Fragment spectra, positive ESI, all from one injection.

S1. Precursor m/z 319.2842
Strong (above 30% of base peak) at m/z 89.060, 184.889, 151.097 [C6H15O4+].
Medium (5-30%) at m/z 133.086, 85.101 [C6H13+], 252.880, 107.071.
Weak (below 5%) at m/z 90.064, 109.103, 83.086, 81.070, 97.102, 95.086, 90.977.
Assignment: Tentatively Triethylene Glycol Monododecyl Ether, CCCCCCCCCCCCOCCOCCOCCO or a related isomer (C18H38O4, [M+H]+). RT = 5.5 min.
Possible structures for C18H38O4 [M+H]+ (probability): 0.70 Triethylene Glycol Monododecyl Ether, CCCCCCCCCCCCOCCOCCOCCO; 0.30 other

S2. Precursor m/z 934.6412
Strong (above 30% of base peak) at m/z 415.175 [C23H27O7+], 471.238 [C27H35O7+], 527.300 [C31H43O7+], 163.112 [C11H15O+], 219.175 [C15H23O+ (*Cc1cc(C(C)(C)C)c(O)c(C(C)(C)C)c1)].
Medium (5-30%) at m/z 107.049 [C7H7O+ hydroxybenzyl], 416.179, 528.304, 563.228, 83.049 [C5H7O+], 472.241, 581.238 [C32H37O10+], 149.060 [C9H9O2+], 619.290.
Assignment: Likely CC(C)(C)c1cc(CCC(=O)OCC(CO)(COC(=O)CCc2cc(C(C)(C)C)c(O)c(C(C)(C)C)c2)COC(=O)CCc2cc(C(C)(C)C)c(O)c(C(C)(C)C)c2)cc(C(C)(C)C)c1O (C56H84O10, [M+NH4]+). RT = 6.0 min.
Possible structures for C56H84O10 [M+NH4]+ (probability): 0.75 CC(C)(C)c1cc(CCC(=O)OCC(CO)(COC(=O)CCc2cc(C(C)(C)C)c(O)c(C(C)(C)C)c2)COC(=O)CCc2cc(C(C)(C)C)c(O)c(C(C)(C)C)c2)cc(C(C)(C)C)c1O; 0.25 other

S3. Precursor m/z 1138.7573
Strong (above 30% of base peak) at m/z 219.174 [C15H23O+], 563.228, 163.112 [C11H15O+], 619.290.
Medium (5-30%) at m/z 107.049 [C7H7O+], 675.356 [C43H49NO6+•], 731.413 [C44H59O9+], 564.232, 220.181, 205.122 [C13H17O2+], 149.062, 732.423 [C44H60O9+•], 676.369 [C36H54NO11+], 415.182 [C16H31O12+].
Assignment: Ion formula probably C69H104NO12+. RT = 6.3 min

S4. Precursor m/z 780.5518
Strong (above 30% of base peak) at m/z 184.073, 146.982 [C2H5NaO4P+], 86.097 [C5H12N+], 597.485.
Medium (5-30%) at m/z 780.551 [precursor], 721.479 [C39H71NaO8P+ (loss of C3H9N)], 598.489, 722.480, 117.091 [C6H13O2+], 102.068, 81.070 [C6H9+], 95.086 [C7H11+], 575.504 [C37H67O4+], 124.081.
Assignment: Ion formula probably C42H80NNaO8P+. RT = 5.5 min

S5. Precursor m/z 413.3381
Strong (above 30% of base peak) at m/z 228.123 [C11H18NO4+], 210.112 [C11H16NO3+], 119.086 [C9H11+], 136.112 [C9H14N+].
Medium (5-30%) at m/z 182.118 [C10H16NO2+], 266.175, 164.107 [C10H14NO+], 155.107 [C9H15O2+], 200.128 [C10H18NO3+], 168.102 [C9H14NO2+], 150.092 [C9H12NO+], 229.126, 211.116, 109.101 [C8H13+].
Assignment: Ion formula probably C23H45N2O4+. RT = 5.7 min

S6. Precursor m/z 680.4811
Strong (above 30% of base peak) at m/z 495.266 [C30H40O4P+], 607.391 [C38H56O4P+ (loss of C4H11N)], 439.203 [C26H32O4P+], 551.328 [C34H48O4P+], 496.269, 663.454 [C42H64O4P+ (loss of NH3)], 383.141 [C22H24O4P+], 608.395.
Medium (5-30%) at m/z 552.332, 664.457, 440.207, 327.078 [C18H16O4P+], 117.091, 384.144.
Assignment: Likely Tris(2,4-di-tert-butylphenyl)phosphate, CC(C)(C)c1ccc(OP(=O)(Oc2ccc(C(C)(C)C)cc2C(C)(C)C)Oc2ccc(C(C)(C)C)cc2C(C)(C)C)c(C(C)(C)C)c1 (C42H63O4P, [M+NH4]+). RT = 5.9 min.
Possible structures for C42H63O4P [M+NH4]+ (probability): 0.84 Tris(2,4-di-tert-butylphenyl)phosphate, CC(C)(C)c1ccc(OP(=O)(Oc2ccc(C(C)(C)C)cc2C(C)(C)C)Oc2ccc(C(C)(C)C)cc2C(C)(C)C)c(C(C)(C)C)c1; 0.16 other

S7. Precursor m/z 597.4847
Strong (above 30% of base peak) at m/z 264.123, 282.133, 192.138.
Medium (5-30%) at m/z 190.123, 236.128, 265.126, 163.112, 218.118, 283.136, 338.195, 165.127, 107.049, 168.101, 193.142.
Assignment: Unknown. RT = 6.2 min

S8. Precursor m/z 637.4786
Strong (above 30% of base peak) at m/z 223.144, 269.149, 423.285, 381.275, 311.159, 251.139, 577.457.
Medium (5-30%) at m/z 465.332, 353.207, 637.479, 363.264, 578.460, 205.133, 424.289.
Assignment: Tentative formulas, best first: C36H65N2O7+ (85% of fragment height). Under C36H65N2O7+: main product ions: 577.457 C34H61N2O5+, 465.332 C26H45N2O5+, 423.285 C23H39N2O5+, 381.275 C21H37N2O4+, 363.264 C21H35N2O3+, 353.207 C18H29N2O5+, 311.159 C15H23N2O5+, 269.149 C13H21N2O4+, 251.139 C13H19N2O3+, 223.144 C12H19N2O2+, 205.133 C12H17N2O+. Losses from the precursor: C2H4O2 to 577.457. RT = 6.1 min

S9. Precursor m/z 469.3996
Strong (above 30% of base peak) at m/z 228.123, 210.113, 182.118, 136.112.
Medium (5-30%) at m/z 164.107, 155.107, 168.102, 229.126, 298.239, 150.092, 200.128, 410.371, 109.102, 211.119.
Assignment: Tentative formulas, best first: C27H53N2O4+ (71% of fragment height). RT = 6.0 min

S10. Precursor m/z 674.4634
Strong (above 30% of base peak) at m/z 267.122 [C14H19O5+], 323.185 [C18H27O5+], 415.175.
Medium (5-30%) at m/z 527.300, 163.112 [C11H15O+], 471.237, 433.186 [C23H29O8+], 324.188, 102.068, 268.126, 117.091 [C6H13O2+], 489.248 [C27H37O8+], 107.049 [C7H7O+ hydroxybenzyl], 219.175 [C15H23O+ (*Cc1cc(C(C)(C)C)c(O)c(C(C)(C)C)c1)].
Assignment: Likely CC(C)(C)c1cc(CCC(=O)OCC(CO)(CO)COC(=O)CCc2cc(C(C)(C)C)c(O)c(C(C)(C)C)c2)cc(C(C)(C)C)c1O (C39H60O8, [M+NH4]+). Likely class: Benzene and substituted derivatives. RT = 5.6 min.
Possible structures for C39H60O8 [M+NH4]+ (probability): 0.74 CC(C)(C)c1cc(CCC(=O)OCC(CO)(CO)COC(=O)CCc2cc(C(C)(C)C)c(O)c(C(C)(C)C)c2)cc(C(C)(C)C)c1O; 0.26 other

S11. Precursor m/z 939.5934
Strong (above 30% of base peak) at m/z 939.596 [precursor], 219.175 [C15H23O+].
Medium (5-30%) at m/z 220.178, 102.068, 117.091 [C6H13O2+], 89.060.
Weak (below 5%) at m/z 87.044 [C4H7O2+], 124.081, 80.055, 661.406 [C39H58NaO7+], 133.086, 146.096, 168.107, 404.207.
Assignment: C56H84NaO10+; most likely C56H84O10 as [M+Na]+. No structure assigned. A better scan would help confirm this. RT = 6.0 min.
Possible structures for C56H84O10 [M+Na]+ (probability): 0.36 CC(C)(C)c1cc(CCC(=O)OCC(CO)(COC(=O)CCc2cc(C(C)(C)C)c(O)c(C(C)(C)C)c2)COC(=O)CCc2cc(C(C)(C)C)c(O)c(C(C)(C)C)c2)cc(C(C)(C)C)c1O; 0.64 other

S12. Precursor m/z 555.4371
Strong (above 30% of base peak) at m/z 254.139 [C13H20NO4+], 236.128 [C13H18NO3+].
Medium (5-30%) at m/z 190.123 [C12H16NO+], 208.133 [C12H18NO2+], 255.142, 163.112 [C11H15O+], 218.118 [C13H16NO2+], 237.132, 181.122 [C11H17O2+].
Weak (below 5%) at m/z 107.049 [C7H7O+], 162.128, 124.112, 180.138, 209.137.
Assignment: Ion formula probably C31H59N2O6+. RT = 5.9 min

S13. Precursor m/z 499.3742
Strong (above 30% of base peak) at m/z 254.138 [C13H20NO4+], 236.128 [C13H18NO3+].
Medium (5-30%) at m/z 190.123 [C12H16NO+], 310.201 [C17H28NO4+], 208.133 [C12H18NO2+], 255.142, 237.131, 163.112 [C11H15O+], 181.122 [C11H17O2+], 218.118 [C13H16NO2+], 162.128 [C11H16N+], 440.337 [C25H46NO5+ (loss of C2H5NO)].
Weak (below 5%) at m/z 107.049 [C7H7O+], 209.117 [C12H17O3+].
Assignment: Ion formula probably C27H51N2O6+. RT = 5.7 min

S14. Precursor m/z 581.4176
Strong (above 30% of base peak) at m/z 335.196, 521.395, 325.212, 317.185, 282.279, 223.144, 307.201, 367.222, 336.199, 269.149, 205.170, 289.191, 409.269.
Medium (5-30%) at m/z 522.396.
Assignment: Tentative formulas, best first: C32H57N2O7+ (91% of fragment height). Losses from the precursor: C2H4O2 to 521.395. RT = 5.7 min

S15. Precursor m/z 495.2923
Strong (above 30% of base peak) at m/z 495.292 [precursor], 185.081 [C9H13O4+].
Medium (5-30%) at m/z 167.070 [C9H11O3+], 89.060 [C4H9O2+], 139.075 [C8H11O2+], 435.272 [C23H40NaO6+ (loss of C2H4O2)], 133.086 [C6H13O3+], 121.065 [C8H9O+], 283.180, 323.146 [C15H24NaO6+], 186.087.
Weak (below 5%) at m/z 436.283, 85.102 [C6H13+], 95.086 [C7H11+].
Assignment: C25H44NaO8+; most likely C25H44O8 as [M+Na]+. No structure assigned. RT = 5.6 min

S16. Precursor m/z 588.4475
Strong (above 30% of base peak) at m/z 213.076 [C10H13O5+].
Medium (5-30%) at m/z 195.065 [C10H11O4+], 214.079, 167.070 [C9H11O3+], 269.138 [C14H21O5+], 149.060 [C9H9O2+], 185.081 [C9H13O4+], 139.075 [C8H11O2+], 287.148 [C14H23O6+].
Weak (below 5%) at m/z 177.055 [C10H9O3+], 121.065 [C8H9O+], 123.080, 399.274, 169.086.
Assignment: C32H62NO8+; most likely C32H58O8 as [M+NH4]+. No structure assigned. RT = 6.1 min.
Possible structures for C32H58O8 [M+NH4]+ (probability): 0.27 tris(2-ethylhexyl) 2-acetyloxypropane-1,2,3-tricarboxylate, CCCCC(CC)COC(=O)CC(CC(=O)OCC(CC)CCCC)(OC(C)=O)C(=O)OCC(CC)CCCC; 0.73 other

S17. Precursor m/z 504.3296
Strong (above 30% of base peak) at m/z 504.329 [precursor].
Medium (5-30%) at m/z 444.308 [C25H43NNaO4+ (loss of C2H4O2)], 254.138 [C13H20NO4+], 236.128 [C13H18NO3+], 332.182 [C17H27NNaO4+], 190.122 [C12H16NO+], 445.312, 392.204 [C19H31NNaO6+].
Weak (below 5%) at m/z 208.133 [C12H18NO2+], 388.245 [C21H35NNaO4+], 163.112 [C11H15O+], 216.100 [C11H15NNaO2+], 241.111 [C15H15NO2+•], 305.177.
Assignment: Ion formula probably C27H47NNaO6+. RT = 5.7 min

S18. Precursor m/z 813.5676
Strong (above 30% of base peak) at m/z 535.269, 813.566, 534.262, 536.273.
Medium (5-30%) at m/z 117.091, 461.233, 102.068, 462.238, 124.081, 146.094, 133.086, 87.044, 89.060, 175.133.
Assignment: Unknown. RT = 6.1 min

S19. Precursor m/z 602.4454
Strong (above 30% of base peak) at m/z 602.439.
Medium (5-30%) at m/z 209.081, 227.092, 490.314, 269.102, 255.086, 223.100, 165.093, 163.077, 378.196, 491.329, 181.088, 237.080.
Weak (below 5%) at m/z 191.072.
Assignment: Not annotated. RT = 6.2 min

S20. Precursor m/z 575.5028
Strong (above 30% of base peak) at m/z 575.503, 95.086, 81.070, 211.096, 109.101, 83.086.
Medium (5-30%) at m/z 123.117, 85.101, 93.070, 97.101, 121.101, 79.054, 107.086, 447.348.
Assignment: Tentative formulas, best first: C37H67O4+ (100% of fragment height). Under C37H67O4+: fragments: 447.348 C28H47O4+, 211.096 C11H15O4+, 123.117 C9H15+, 121.101 C9H13+, 109.101 C8H13+, 107.086 C8H11+, 97.101 C7H13+, 95.086 C7H11+, 93.070 C7H9+, 85.101 C6H13+, 83.086 C6H11+, 81.070 C6H9+, 79.054 C6H7+. RT = 5.6 min

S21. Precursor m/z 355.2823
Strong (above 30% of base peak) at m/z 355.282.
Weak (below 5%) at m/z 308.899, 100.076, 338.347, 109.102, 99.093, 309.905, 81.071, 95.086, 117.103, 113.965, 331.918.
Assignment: Composition C19H40NaO4+; not identified further. Another ion of the same compound would help confirm this. RT = 5.6 min

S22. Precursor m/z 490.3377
Strong (above 30% of base peak) at m/z 185.081 [C9H13O4+], 167.070 [C9H11O3+].
Medium (5-30%) at m/z 139.075 [C8H11O2+], 173.133 [C13H17+], 241.143 [C13H21O4+], 186.084, 121.065 [C8H9O+], 183.065 [C9H11O4+], 227.091 [C11H15O5+], 163.076 [C10H11O2+], 95.086 [C7H11+], 327.231 [C22H31O2+], 265.148.
Weak (below 5%) at m/z 255.214.
Assignment: C25H48NO8+; most likely C25H44O8 as [M+NH4]+. No structure assigned. A better scan would help confirm this. RT = 5.6 min

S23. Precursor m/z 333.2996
Strong (above 30% of base peak) at m/z 89.060, 151.096 [C6H15O4+], 91.054 [C7H7+], 85.101 [C6H13+].
Medium (5-30%) at m/z 240.269, 133.088, 129.989, 241.276, 107.071.
Weak (below 5%) at m/z 92.058, 90.064, 99.118, 333.299 [precursor], 309.879.
Assignment: Tentatively 2-[2-(2-tridecoxyethoxy)ethoxy]ethanol, CCCCCCCCCCCCCOCCOCCOCCO or a related isomer (C19H40O4, [M+H]+). RT = 5.5 min.
Possible structures for C19H40O4 [M+H]+ (probability): 0.62 2-[2-(2-tridecoxyethoxy)ethoxy]ethanol, CCCCCCCCCCCCCOCCOCCOCCO; 0.04 2-[2-[2-(11-methyldodecoxy)ethoxy]ethoxy]ethanol, CC(C)CCCCCCCCCCOCCOCCOCCO; 0.34 other

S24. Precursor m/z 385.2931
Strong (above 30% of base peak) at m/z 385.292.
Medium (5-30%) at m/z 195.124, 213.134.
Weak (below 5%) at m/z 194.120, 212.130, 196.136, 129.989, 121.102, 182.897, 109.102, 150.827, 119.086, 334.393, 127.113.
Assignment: Composition C20H42NaO5+; not identified further. Another ion of the same compound would help confirm this. RT = 5.5 min

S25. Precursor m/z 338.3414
Strong (above 30% of base peak) at m/z 338.341 [precursor], 83.086 [C6H11+], 97.101 [C7H13+], 95.086 [C7H11+], 81.070 [C6H9+], 321.315 [C22H41O+ (loss of NH3)], 135.117 [C10H15+], 111.117 [C8H15+], 109.101 [C8H13+], 303.304 [C22H39+ (loss of H2O + NH3)], 121.101 [C9H13+].
Medium (5-30%) at m/z 149.133 [C11H17+], 114.091 [C6H12NO+], 100.076 [C5H10NO+].
Assignment: C22H44NO+; most likely C22H43NO as [M+H]+. No structure assigned. RT = 6.2 min

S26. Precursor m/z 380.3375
Strong (above 30% of base peak) at m/z 89.060, 133.086, 195.123 [C8H19O5+], 363.312 [C20H43O5+ (loss of NH3)].
Medium (5-30%) at m/z 85.101 [C6H13+], 177.115, 364.321, 107.071 [C4H11O3+].
Weak (below 5%) at m/z 90.064, 196.129, 97.102, 109.102, 81.071, 151.098.
Assignment: [M+NH4]+ of C20H42O5; probably 3,6,9,12-Tetraoxatetracosan-1-ol, CCCCCCCCCCCCOCCOCCOCCOCCO or a near isomer. RT = 5.5 min.
Possible structures for C20H42O5 [M+NH4]+ (probability): 0.82 3,6,9,12-Tetraoxatetracosan-1-ol, CCCCCCCCCCCCOCCOCCOCCOCCO; 0.06 2-[2-[2-[2-(3-methylundecoxy)ethoxy]ethoxy]ethoxy]ethanol, CCCCCCCCC(C)CCOCCOCCOCCOCCO; 0.12 other

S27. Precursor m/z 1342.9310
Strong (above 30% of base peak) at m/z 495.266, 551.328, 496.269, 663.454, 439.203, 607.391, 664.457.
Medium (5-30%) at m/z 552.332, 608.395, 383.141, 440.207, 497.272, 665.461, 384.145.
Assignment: Ion formula probably C84H130NO8P2+. Another ion of the same compound would help confirm this. RT = 5.9 min

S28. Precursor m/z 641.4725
Strong (above 30% of base peak) at m/z 280.154 [C15H22NO4+], 298.164 [C15H24NO5+], 234.149 [C14H20NO2+].
Medium (5-30%) at m/z 216.139 [C14H18NO+], 262.143 [C15H20NO3+], 235.133 [C14H19O3+], 244.133 [C15H18NO2+], 281.137, 281.159, 207.138 [C13H19O2+], 253.143 [C14H21O4+], 299.168, 189.128 [C13H17O+], 217.122 [C14H17O2+].
Assignment: Ion formula probably C35H65N2O8+. RT = 5.9 min

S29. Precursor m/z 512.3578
Strong (above 30% of base peak) at m/z 238.144 [C13H20NO3+], 200.128 [C10H18NO3+], 127.039 [C6H7O3+], 438.285 [C24H40NO6+ (loss of C4H10O)], 382.222 [C20H32NO6+], 266.138 [C14H20NO4+], 284.149 [C14H22NO5+], 99.044 [C5H7O2+].
Medium (5-30%) at m/z 340.212 [C18H30NO5+], 182.081 [C9H12NO3+], 439.288, 145.050 [C6H9O4+], 144.065 [C6H10NO3+], 326.159 [C16H24NO6+].
Assignment: Ion formula probably C28H50NO7+. RT = 5.6 min

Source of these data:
Organism or sample type: Zea mays with Bacillus subtilis
Instrument: Q-Exactive
Preparation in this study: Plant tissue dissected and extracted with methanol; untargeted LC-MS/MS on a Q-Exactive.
Treatment: Bacillus subtilis inoculation
Material: corn plant tissue
Extract: methanol
Title: Corn-Bacillus Interaction V
